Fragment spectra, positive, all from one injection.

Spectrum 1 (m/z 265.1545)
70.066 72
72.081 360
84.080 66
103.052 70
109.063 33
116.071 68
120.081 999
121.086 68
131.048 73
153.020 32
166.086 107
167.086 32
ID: C14H21N2O3+; most likely C14H20N2O3 as [M+H]+. No structure assigned. Class: Carboxylic acids and derivatives. Eluted at 2.6 min.
Fragment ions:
- 72.081 = C4H10N+
- 84.080 = C5H10N+
- 116.071 = C5H10NO2+
- 120.081 = C8H10N+
- 166.086 = C9H12NO2+
Chance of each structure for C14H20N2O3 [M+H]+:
- Valylphenylalanine, CC(C)C(N)C(=O)NC(Cc1ccccc1)C(=O)O (10%)
- something else (90%)

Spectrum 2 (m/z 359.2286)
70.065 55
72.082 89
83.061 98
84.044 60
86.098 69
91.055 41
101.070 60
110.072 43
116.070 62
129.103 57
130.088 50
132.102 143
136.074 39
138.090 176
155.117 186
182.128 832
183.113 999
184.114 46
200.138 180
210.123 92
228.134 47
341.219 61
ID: Tentatively Gln-Val-Leu, CC(C)CC(NC(=O)C(NC(=O)C(N)CCC(N)=O)C(C)C)C(=O)O or a related isomer (C16H30N4O5, [M+H]+). Eluted at 2.7 min.
Fragment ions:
- 70.065 = C4H8N+
- 83.061 = C4H7N2+
- 84.044 = C4H6NO+
- 91.055 = C7H7+
- 116.070 = C5H10NO2+
- 129.103 = C6H13N2O+
- 132.102 = C6H14NO2+
- 138.090 = C6H10N4+•
- 155.117 = C8H15N2O+
- 182.128 = C9H16N3O+
- 183.113 = C9H15N2O2+
- 228.134 = C10H18N3O3+
- 341.219 = C16H29N4O4+
Chance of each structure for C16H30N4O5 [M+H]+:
- Gln-Val-Leu, CC(C)CC(NC(=O)C(NC(=O)C(N)CCC(N)=O)C(C)C)C(=O)O (37%)
- Gln-Val-Ile, CCC(C)C(NC(=O)C(NC(=O)C(N)CCC(N)=O)C(C)C)C(=O)O (11%)
- something else (52%)

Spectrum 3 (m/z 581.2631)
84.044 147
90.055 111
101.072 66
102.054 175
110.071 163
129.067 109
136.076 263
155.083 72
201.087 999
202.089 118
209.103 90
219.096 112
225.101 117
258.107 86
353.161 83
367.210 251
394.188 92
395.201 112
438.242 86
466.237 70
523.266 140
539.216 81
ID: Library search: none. Formula: undetermined. By mass alone: 136.076 C8H10NO+, 110.071 C5H8N3+, 90.055 C3H8NO2+, 84.044 C4H6NO+. Eluted at 2.7 min.

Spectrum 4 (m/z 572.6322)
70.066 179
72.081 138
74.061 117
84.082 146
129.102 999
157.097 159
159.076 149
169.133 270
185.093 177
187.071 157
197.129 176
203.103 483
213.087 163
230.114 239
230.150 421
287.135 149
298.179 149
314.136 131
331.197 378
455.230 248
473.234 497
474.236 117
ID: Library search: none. Formula: undetermined. By mass alone: 169.133 C9H17N2O+, 159.076 C6H11N2O3+, 157.097 C7H13N2O2+, 129.102 C6H13N2O+, 72.081 C4H10N+, 70.066 C4H8N+. Eluted at 2.7 min.

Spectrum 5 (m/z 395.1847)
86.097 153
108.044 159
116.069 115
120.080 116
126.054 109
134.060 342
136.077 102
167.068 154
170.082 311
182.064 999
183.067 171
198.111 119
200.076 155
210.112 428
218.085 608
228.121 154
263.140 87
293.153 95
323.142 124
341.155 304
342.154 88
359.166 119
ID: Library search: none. Formula: undetermined. By mass alone: 86.097 C5H12N+. Eluted at 2.7 min.

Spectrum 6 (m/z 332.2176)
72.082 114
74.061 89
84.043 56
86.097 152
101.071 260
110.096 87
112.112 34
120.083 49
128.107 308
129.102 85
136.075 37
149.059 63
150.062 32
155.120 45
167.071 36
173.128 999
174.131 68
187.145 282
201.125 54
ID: C15H30N3O5+; most likely C15H29N3O5 as [M+H]+. No structure assigned. Eluted at 2.8 min.
Fragment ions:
- 84.043 = C4H6NO+
- 86.097 = C5H12N+
- 101.071 = C4H9N2O+
- 110.096 = C7H12N+
- 128.107 = C7H14NO+
- 129.102 = C6H13N2O+
- 149.059 = C9H9O2+
- 173.128 = C8H17N2O2+
Chance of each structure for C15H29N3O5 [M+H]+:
- Thr-Val-Ile, CCC(C)C(NC(=O)C(NC(=O)C(N)C(C)O)C(C)C)C(=O)O (19%)
- Thr-Val-Leu, CC(C)CC(NC(=O)C(NC(=O)C(N)C(C)O)C(C)C)C(=O)O (17%)
- something else (64%)

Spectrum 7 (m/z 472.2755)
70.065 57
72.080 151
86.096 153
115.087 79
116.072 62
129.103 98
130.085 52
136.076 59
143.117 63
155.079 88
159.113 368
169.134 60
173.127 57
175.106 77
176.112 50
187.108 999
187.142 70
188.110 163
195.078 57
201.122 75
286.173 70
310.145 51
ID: Best ion formula, uncertain: C21H38N5O7+. Eluted at 2.8 min.
Fragment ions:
- 70.065 = C4H8N+
- 72.080 = C4H10N+
- 86.096 = C5H12N+
- 115.087 = C5H11N2O+
- 116.072 = C5H10NO2+
- 129.103 = C6H13N2O+
- 136.076 = C8H10NO+
- 159.113 = C7H15N2O2+
- 169.134 = C9H17N2O+
- 187.108 = C8H15N2O3+
- 286.173 = C8H24N5O6+

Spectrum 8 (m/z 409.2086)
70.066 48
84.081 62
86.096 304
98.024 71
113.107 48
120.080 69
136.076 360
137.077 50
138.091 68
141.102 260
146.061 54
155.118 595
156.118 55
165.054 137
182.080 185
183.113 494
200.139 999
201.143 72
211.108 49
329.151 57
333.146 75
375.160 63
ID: Tentatively Asn-Leu-Tyr, CC(C)CC(NC(=O)C(N)CC(N)=O)C(=O)NC(Cc1ccc(O)cc1)C(=O)O or a related isomer (C19H28N4O6, [M+H]+). Eluted at 2.8 min.
Fragment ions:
- 70.066 = C4H8N+
- 84.081 = C5H10N+
- 86.096 = C5H12N+
- 98.024 = C4H4NO2+
- 113.107 = C6H13N2+
- 120.080 = C8H10N+
- 136.076 = C8H10NO+
- 138.091 = C8H12NO+
- 141.102 = C7H13N2O+
- 146.061 = C9H8NO+
- 155.118 = C8H15N2O+
- 165.054 = C9H9O3+
- 182.080 = C7H10N4O2+•
- 183.113 = C9H15N2O2+
- 200.139 = C9H18N3O2+
- 211.108 = C10H15N2O3+
Chance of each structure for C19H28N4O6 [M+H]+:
- Asn-Leu-Tyr, CC(C)CC(NC(=O)C(N)CC(N)=O)C(=O)NC(Cc1ccc(O)cc1)C(=O)O (42%)
- Asn-Ile-Tyr, CCC(C)C(NC(=O)C(N)CC(N)=O)C(=O)NC(Cc1ccc(O)cc1)C(=O)O (10%)
- something else (48%)

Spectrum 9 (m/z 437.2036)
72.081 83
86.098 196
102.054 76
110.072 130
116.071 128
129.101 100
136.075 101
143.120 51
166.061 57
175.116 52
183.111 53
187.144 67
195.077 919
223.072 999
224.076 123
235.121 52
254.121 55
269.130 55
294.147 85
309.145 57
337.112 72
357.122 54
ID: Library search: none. Formula: undetermined. By mass alone: 116.071 C5H10NO2+, 72.081 C4H10N+. Eluted at 2.9 min.

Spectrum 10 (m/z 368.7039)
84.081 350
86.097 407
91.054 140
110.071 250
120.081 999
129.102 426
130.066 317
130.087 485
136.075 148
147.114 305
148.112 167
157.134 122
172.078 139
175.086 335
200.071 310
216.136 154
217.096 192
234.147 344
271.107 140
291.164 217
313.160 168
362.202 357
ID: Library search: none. Formula: undetermined. By mass alone: 157.134 C8H17N2O+, 148.112 C10H14N+, 130.087 C6H12NO2+, 120.081 C8H10N+, 110.071 C5H8N3+, 91.054 C7H7+. Eluted at 2.9 min.

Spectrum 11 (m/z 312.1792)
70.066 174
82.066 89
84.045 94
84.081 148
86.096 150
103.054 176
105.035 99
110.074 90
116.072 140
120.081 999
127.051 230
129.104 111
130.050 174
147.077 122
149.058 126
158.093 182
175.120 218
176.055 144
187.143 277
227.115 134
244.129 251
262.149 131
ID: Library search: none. Formula: undetermined. By mass alone: 147.077 C5H11N2O3+, 130.050 C5H8NO3+, 120.081 C8H10N+, 103.054 C8H7+, 84.081 C5H10N+, 84.045 C4H6NO+. Eluted at 2.9 min.

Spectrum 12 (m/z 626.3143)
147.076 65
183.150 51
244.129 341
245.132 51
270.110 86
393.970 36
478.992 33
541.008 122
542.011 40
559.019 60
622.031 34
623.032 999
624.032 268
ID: Best ion formula, uncertain: C27H44N7O10+. Some main peaks are unassigned, so the spectrum may be mixed. Eluted at 2.9 min.

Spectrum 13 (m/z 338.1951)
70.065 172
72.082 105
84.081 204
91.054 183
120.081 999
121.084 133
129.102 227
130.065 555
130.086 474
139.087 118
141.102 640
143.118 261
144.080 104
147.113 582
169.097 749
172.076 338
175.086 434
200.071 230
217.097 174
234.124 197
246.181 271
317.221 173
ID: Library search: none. Formula: undetermined. By mass alone: 147.113 C6H15N2O2+, 143.118 C7H15N2O+, 141.102 C7H13N2O+, 139.087 C7H11N2O+, 130.086 C6H12NO2+, 130.065 C9H8N+, 129.102 C6H13N2O+, 120.081 C8H10N+, 91.054 C7H7+, 84.081 C5H10N+, 70.065 C4H8N+. Eluted at 2.9 min.

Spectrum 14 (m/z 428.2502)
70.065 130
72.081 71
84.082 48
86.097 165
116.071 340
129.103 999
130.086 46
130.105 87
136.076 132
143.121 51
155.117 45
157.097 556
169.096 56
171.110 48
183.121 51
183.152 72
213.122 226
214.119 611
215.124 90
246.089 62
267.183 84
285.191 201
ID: Tentatively CC(C)C(NC(=O)CN)C(=O)NCC(=O)NC(C(=O)N1CCCC1C(=O)O)C(C)C or a related isomer (C19H33N5O6, [M+H]+). Class: Polypeptides. Eluted at 2.9 min.
Fragment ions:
- 70.065 = C4H8N+
- 72.081 = C4H10N+
- 86.097 = C5H12N+
- 116.071 = C5H10NO2+
- 129.103 = C6H13N2O+
- 130.086 = C6H12NO2+
- 136.076 = C8H10NO+
- 155.117 = C8H15N2O+
- 157.097 = C7H13N2O2+
- 213.122 = C8H15N5O2+•
- 214.119 = C9H16N3O3+
Chance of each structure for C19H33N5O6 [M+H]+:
- CC(C)C(NC(=O)CN)C(=O)NCC(=O)NC(C(=O)N1CCCC1C(=O)O)C(C)C (58%)
- something else (42%)

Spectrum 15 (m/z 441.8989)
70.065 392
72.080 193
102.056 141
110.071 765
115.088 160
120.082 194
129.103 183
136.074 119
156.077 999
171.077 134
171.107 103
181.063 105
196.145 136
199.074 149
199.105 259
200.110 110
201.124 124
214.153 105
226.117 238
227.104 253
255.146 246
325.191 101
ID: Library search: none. Formula: undetermined. By mass alone: 156.077 C6H10N3O2+, 129.103 C6H13N2O+, 110.071 C5H8N3+, 72.080 C4H10N+, 70.065 C4H8N+. Eluted at 2.9 min.

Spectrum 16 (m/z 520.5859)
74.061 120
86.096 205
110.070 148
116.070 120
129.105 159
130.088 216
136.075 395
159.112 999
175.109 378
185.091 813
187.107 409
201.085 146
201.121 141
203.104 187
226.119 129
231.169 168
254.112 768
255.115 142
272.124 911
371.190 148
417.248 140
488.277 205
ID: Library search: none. Formula: undetermined. By mass alone: 159.112 C7H15N2O2+, 136.075 C8H10NO+, 116.070 C5H10NO2+, 86.096 C5H12N+. Eluted at 3.0 min.

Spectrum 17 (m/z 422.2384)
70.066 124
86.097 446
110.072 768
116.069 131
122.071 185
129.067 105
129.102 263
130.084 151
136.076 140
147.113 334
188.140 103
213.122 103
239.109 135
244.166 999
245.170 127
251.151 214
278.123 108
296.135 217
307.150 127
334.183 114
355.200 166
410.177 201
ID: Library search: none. Formula: undetermined. By mass alone: 147.113 C6H15N2O2+, 136.076 C8H10NO+, 122.071 C6H8N3+, 110.072 C5H8N3+, 86.097 C5H12N+. Eluted at 3.0 min.

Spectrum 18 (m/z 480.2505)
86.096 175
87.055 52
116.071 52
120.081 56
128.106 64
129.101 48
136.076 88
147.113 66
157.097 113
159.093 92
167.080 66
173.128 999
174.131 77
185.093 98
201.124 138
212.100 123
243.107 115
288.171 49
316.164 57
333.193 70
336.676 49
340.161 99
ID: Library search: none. Formula: undetermined. By mass alone: 173.128 C8H17N2O2+, 157.097 C7H13N2O2+, 147.113 C6H15N2O2+, 120.081 C8H10N+, 116.071 C5H10NO2+, 87.055 C3H7N2O+. Eluted at 3.0 min.

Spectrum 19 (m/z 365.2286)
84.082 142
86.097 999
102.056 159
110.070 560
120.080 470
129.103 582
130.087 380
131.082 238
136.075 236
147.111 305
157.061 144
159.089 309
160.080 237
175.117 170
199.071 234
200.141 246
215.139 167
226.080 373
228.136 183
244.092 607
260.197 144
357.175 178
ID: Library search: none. Formula: undetermined. By mass alone: 131.082 C5H11N2O2+, 130.087 C6H12NO2+, 86.097 C5H12N+. Eluted at 3.1 min.

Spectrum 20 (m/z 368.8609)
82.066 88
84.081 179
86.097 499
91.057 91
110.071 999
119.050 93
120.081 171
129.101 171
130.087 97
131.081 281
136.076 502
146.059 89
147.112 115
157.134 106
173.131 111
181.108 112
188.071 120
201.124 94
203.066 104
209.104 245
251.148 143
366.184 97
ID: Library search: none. Formula: undetermined. By mass alone: 157.134 C8H17N2O+, 120.081 C8H10N+, 110.071 C5H8N3+, 86.097 C5H12N+, 84.081 C5H10N+, 82.066 C5H8N+. Eluted at 3.1 min.

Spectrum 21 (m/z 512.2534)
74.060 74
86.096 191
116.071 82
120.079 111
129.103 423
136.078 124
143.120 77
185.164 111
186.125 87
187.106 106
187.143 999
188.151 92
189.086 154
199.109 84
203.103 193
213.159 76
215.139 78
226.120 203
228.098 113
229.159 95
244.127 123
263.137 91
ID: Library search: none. Formula: undetermined. By mass alone: 129.103 C6H13N2O+, 116.071 C5H10NO2+, 86.096 C5H12N+, 74.060 C3H8NO+. Eluted at 3.1 min.

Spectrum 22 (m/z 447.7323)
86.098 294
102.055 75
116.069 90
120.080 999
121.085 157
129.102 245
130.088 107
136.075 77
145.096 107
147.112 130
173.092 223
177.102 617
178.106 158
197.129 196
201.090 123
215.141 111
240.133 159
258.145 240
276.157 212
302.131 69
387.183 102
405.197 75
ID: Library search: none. Formula: undetermined. By mass alone: 173.092 C7H13N2O3+, 147.112 C6H15N2O2+, 129.102 C6H13N2O+, 120.080 C8H10N+, 102.055 C4H8NO2+. Eluted at 3.1 min.

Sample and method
Species: Acinonyx jubatus
MS platform: maXis
Extract: 50% methanol
Material: feces
Treatment: beef-only diet
Method: C18 UHPLC, maXis Q-TOF, positive mode
Dataset: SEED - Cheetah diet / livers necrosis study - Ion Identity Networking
Keywords: cheetah, liver, diet, food, fecal
